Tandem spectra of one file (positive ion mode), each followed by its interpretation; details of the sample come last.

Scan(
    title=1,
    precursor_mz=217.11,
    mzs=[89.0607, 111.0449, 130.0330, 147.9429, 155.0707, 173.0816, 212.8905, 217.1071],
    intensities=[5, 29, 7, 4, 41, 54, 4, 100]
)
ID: No confident formula. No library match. Retention time: 6.0 min.

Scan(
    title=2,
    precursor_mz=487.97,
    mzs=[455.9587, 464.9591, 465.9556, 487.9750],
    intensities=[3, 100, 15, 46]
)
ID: Likely inorganic or metal-containing ion. Retention time: 5.1 min.

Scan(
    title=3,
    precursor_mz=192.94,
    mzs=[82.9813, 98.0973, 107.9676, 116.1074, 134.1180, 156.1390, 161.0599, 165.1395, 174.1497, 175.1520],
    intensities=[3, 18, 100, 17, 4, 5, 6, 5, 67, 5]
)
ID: No confident formula. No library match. Retention time: 5.5 min.

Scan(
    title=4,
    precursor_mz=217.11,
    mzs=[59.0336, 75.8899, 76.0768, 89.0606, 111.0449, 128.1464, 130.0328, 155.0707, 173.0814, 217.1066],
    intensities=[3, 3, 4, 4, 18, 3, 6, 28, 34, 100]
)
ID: No confident formula. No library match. Retention time: 4.9 min.

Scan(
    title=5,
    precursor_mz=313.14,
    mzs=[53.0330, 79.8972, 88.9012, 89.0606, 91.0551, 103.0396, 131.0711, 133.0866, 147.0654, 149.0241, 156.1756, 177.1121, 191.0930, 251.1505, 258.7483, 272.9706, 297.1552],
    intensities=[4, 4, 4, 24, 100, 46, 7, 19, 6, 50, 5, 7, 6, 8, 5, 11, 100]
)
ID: Small ions: 133.0866 C6H13O3+, 131.0711 C6H11O3+, 103.0396 C4H7O3+, 91.0551 C7H7+, 89.0606 C4H9O2+. No confident formula. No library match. Retention time: 3.8 min.

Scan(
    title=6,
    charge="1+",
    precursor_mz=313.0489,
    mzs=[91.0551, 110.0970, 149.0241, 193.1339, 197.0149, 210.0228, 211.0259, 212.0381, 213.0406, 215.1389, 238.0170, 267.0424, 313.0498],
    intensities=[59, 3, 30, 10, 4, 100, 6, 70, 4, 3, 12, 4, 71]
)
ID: Small ions: 91.0551 C7H7+. No confident formula. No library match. Retention time: 5.7 min.

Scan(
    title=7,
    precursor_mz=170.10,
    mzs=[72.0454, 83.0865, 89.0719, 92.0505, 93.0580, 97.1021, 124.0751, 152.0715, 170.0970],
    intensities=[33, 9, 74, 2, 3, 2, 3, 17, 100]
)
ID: No confident formula. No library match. Retention time: 3.0 min.

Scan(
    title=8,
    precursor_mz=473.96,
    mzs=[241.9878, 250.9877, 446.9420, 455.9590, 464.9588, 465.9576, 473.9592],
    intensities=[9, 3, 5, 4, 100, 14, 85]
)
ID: Likely inorganic or metal-containing ion. Retention time: 5.2 min.

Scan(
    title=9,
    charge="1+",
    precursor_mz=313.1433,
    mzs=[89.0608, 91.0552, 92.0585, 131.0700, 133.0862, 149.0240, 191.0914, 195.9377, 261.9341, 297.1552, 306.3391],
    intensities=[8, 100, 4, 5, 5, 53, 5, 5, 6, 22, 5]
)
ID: Small ions: 133.0862 C6H13O3+, 91.0552 C7H7+. No confident formula. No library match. Retention time: 3.6 min.

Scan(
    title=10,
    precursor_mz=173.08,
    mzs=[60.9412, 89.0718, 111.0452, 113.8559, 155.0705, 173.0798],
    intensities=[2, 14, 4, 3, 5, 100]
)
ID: Small ions: 155.0705 C8H11O3+. No confident formula. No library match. Retention time: 4.6 min.

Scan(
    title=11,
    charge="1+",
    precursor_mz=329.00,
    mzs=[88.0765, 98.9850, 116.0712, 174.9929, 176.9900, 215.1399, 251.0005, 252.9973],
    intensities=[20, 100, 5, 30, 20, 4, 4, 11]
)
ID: Small ions: 116.0712 C5H10NO2+, 88.0765 C4H10NO+. No confident formula. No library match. Retention time: 5.4 min.

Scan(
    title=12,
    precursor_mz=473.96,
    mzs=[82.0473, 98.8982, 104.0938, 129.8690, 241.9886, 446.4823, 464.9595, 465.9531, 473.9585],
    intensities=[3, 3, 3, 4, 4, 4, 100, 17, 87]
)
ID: Likely inorganic or metal-containing ion. Retention time: 5.6 min.

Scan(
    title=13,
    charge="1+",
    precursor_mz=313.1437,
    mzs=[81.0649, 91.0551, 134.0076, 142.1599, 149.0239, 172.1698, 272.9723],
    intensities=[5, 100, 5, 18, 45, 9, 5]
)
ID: Small ions: 142.1599 C9H20N+, 91.0551 C7H7+. No confident formula. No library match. Retention time: 3.0 min.

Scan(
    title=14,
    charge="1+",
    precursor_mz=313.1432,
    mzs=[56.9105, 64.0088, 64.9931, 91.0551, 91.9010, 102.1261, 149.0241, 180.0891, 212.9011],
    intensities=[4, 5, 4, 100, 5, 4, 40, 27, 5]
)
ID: Small ions: 91.0551 C7H7+. No confident formula. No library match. Retention time: 4.4 min.

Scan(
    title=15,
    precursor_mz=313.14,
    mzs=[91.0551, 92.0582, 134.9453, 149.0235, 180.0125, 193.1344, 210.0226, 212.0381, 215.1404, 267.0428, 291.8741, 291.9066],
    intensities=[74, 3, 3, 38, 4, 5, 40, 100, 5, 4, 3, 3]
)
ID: Small ions: 149.0235 C8H5O3+, 91.0551 C7H7+. No confident formula. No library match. Retention time: 5.9 min.

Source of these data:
Organism or sample type: Mesorhizobium_sp
MS platform: Q Exactive
Preparation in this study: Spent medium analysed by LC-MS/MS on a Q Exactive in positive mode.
Strain: URHA0056
Treatment: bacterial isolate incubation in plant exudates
Method: Q Exactive, positive mode, LC-MS/MS
Material: spent medium
Study: Avena isolates exudates uptake
